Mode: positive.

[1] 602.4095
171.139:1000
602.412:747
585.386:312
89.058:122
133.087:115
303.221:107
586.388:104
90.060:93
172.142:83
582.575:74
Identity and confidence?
Neutral losses: NH3 to 585.386. By mass alone: 89.058 C4H9O2+. It comes off at 5.2 min.

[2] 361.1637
181.085:1000 C10H13O3+
139.039:849 C7H7O3+
182.087:215
140.035:167
299.017:165
250.083:147
95.050:137 C6H7O+
157.007:127
178.103:123
301.158:123
Annotation?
Tentative composition C20H25O6+. It comes off at 4.4 min.

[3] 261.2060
199.168:1000 C12H23O2+ loss of C2H6O2
200.173:155
201.176:112
231.198:112
202.993:107
224.015:105
196.005:96
155.139:94
84.108:89
244.049:84
Best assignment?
Tentatively 2-(2-hydroxyethoxy)ethyl decanoate, CCCCCCCCCC(=O)OCCOCCO (C14H28O4, [M+H]+). It comes off at 5.8 min.
Chance of each structure for C14H28O4 [M+H]+: 2-(2-hydroxyethoxy)ethyl decanoate, CCCCCCCCCC(=O)OCCOCCO, p=0.60; other, p=0.40

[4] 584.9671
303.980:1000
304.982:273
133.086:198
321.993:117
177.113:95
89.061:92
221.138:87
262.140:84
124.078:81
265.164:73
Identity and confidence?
By mass alone: 89.061 C4H9O2+. It comes off at 4.8 min.

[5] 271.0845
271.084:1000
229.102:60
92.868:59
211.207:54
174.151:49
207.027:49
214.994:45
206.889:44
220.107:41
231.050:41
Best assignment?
Ion formula C16H12N2NaO+; adduct and structure open. This ion alone may not settle the call. It comes off at 4.3 min.

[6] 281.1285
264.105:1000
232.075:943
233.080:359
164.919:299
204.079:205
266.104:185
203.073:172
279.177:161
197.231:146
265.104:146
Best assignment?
Likely formula C17H16N2O2 ([M+H]+, ion C17H17N2O2+). It comes off at 5.5 min.

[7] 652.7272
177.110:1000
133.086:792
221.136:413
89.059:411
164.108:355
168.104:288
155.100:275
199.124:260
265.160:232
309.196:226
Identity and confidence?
By mass alone: 89.059 C4H9O2+. Possible markers: 89.059 (polyethylene glycol unit). It comes off at 4.1 min.

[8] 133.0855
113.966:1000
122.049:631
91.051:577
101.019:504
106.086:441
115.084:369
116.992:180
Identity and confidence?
Tentative composition C6H13O3+. Much of the strong signal is not assigned to this ion. It comes off at 4.5 min.

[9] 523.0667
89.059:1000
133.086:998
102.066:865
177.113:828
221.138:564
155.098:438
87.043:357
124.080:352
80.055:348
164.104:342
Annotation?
By mass alone: 89.059 C4H9O2+, 87.043 C4H7O2+. Possible markers: 89.059 (polyethylene glycol unit). It comes off at 4.1 min.

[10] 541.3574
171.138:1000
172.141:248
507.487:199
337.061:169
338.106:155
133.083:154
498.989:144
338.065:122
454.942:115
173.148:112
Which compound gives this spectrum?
Ion formula C26H53O11+; adduct and structure open. A better scan would help confirm this. Much of the strong signal is not assigned to this ion. It comes off at 5.2 min.

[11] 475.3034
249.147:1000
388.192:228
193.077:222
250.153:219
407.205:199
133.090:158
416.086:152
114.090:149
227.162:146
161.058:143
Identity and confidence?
Tentative composition C26H44NaO6+. This ion alone may not settle the call. Much of the strong signal is not assigned to this ion. It comes off at 5.4 min.

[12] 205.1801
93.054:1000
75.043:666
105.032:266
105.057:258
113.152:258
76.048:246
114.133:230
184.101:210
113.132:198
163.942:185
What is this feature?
Tentatively the lipid MG O-8:0 (C11H24O3, [M+H]+). It comes off at 5.3 min.

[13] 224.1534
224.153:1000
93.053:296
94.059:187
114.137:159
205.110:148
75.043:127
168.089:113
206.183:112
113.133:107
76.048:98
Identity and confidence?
By mass alone: 113.133 C8H17+. It comes off at 4.6 min.

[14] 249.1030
249.103:1000 C16H13N2O+ (precursor)
232.077:328 C16H10NO+ loss of NH3
182.097:145 C13H12N+ loss of C3HNO
178.078:145
204.081:127 C15H10N+ loss of CH3NO
179.087:106
183.101:102
105.032:92 C7H5O+
233.082:61
176.061:54
What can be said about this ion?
Likely formula C16H12N2O ([M+H]+, ion C16H13N2O+). It comes off at 4.3 min.

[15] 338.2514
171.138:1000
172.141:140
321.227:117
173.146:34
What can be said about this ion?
Tentative formulas, best first: C16H36NO6+ 0.43. It comes off at 5.0 min.

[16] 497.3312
171.138:1000 C10H19O2+
172.142:265
89.060:202 C4H9O2+
497.337:110 C24H49O10+ (precursor)
133.084:87
260.186:80
215.165:76 C12H23O3+
259.193:75
131.068:74
173.145:66
Annotation?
Tentative composition C24H49O10+. It comes off at 5.1 min.

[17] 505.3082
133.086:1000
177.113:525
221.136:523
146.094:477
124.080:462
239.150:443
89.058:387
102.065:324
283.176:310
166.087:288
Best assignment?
By mass alone: 102.065 C3H8N3O+, 89.058 C4H9O2+. Possible markers: 89.058 (polyethylene glycol unit). It comes off at 4.1 min.

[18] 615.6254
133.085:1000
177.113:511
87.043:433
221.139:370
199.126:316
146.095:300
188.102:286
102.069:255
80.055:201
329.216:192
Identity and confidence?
By mass alone: 87.043 C4H7O2+. It comes off at 4.3 min.

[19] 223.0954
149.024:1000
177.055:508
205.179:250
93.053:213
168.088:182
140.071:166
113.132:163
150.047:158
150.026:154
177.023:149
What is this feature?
Tentative composition C12H15O4+. It comes off at 4.9 min.

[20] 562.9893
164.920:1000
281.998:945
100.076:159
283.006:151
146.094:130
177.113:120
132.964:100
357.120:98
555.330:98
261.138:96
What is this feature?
The ion at 281.998 would be the monomer if this is a proton-bound dimer. It comes off at 4.8 min.

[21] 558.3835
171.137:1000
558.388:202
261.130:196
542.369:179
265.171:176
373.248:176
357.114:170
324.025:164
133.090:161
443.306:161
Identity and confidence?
Ion formula C26H56NO11+; adduct and structure open. A better scan would help confirm this. Much of the strong signal is not assigned to this ion. It comes off at 5.2 min.

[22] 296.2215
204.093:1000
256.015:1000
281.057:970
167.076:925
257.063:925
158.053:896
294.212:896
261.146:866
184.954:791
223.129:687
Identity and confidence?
Tentative composition C17H30NO3+. A better scan would help confirm this. Much of the strong signal is not assigned to this ion. It comes off at 5.8 min.

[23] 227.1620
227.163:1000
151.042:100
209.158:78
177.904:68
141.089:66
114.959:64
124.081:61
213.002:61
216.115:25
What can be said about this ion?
Tentative composition C11H24NaO3+. This ion alone may not settle the call. It comes off at 5.1 min.

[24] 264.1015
232.076:1000 C16H10NO+ loss of CH4O
264.103:289 C17H14NO2+ (precursor)
204.080:277 C15H10N+ loss of C2H4O2
233.079:179
105.032:129 C7H5O+
203.073:106
176.060:93
205.083:93
195.087:63
197.100:62
What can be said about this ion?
Likely formula C17H13NO2 ([M+H]+, ion C17H14NO2+). It comes off at 5.5 min.
Chance of each structure for C17H13NO2 [M+H]+: methyl 2-cyano-3,3-diphenylprop-2-enoate, COC(=O)C(C#N)=C(c1ccccc1)c1ccccc1, p=0.13; other, p=0.87

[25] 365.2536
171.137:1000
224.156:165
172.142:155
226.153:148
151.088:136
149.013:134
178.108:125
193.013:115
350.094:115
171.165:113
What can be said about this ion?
Tentative composition C18H37O7+. This ion alone may not settle the call. It comes off at 5.1 min.

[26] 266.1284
249.103:1000 C16H13N2O+ loss of NH3
232.078:389
250.107:275
182.098:256 C13H12N+ loss of C3H4N2O
204.082:113 C15H10N+ loss of CH6N2O
207.081:86 C15H11O+ loss of CH5N3
178.076:72
233.079:70
203.073:63
179.086:62 C14H11+ loss of C2H5N3O
Which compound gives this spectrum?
Likely formula C16H15N3O ([M+H]+, ion C16H16N3O+). It comes off at 4.3 min.

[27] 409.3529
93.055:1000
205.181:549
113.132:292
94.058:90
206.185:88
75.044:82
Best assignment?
The ion at 205.181 would be the monomer if this is a proton-bound dimer. By mass alone: 113.132 C8H17+, 93.055 C3H9O3+, 75.044 C3H7O2+. Tentative formulas, best first: C23H45N4O2+ 0.32. It comes off at 4.6 min.

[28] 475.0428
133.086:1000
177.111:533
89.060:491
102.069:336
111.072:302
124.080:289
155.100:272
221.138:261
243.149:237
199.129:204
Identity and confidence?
By mass alone: 89.060 C4H9O2+. Possible markers: 89.060 (polyethylene glycol unit). It comes off at 4.1 min.

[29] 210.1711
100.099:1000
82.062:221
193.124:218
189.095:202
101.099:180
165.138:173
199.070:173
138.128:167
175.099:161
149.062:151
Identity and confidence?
By mass alone: 165.138 C10H17N2+. It comes off at 4.9 min.

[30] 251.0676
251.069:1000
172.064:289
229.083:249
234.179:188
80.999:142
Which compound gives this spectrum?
Ion formula C14H12NaO3+; adduct and structure open. This ion alone may not settle the call. It comes off at 5.6 min.

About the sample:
Source given for the study: Homo sapiens
Acquired on: maXis
Material: personal beauty product
Method: UPLC-Q-TOF maXis positive mode
Data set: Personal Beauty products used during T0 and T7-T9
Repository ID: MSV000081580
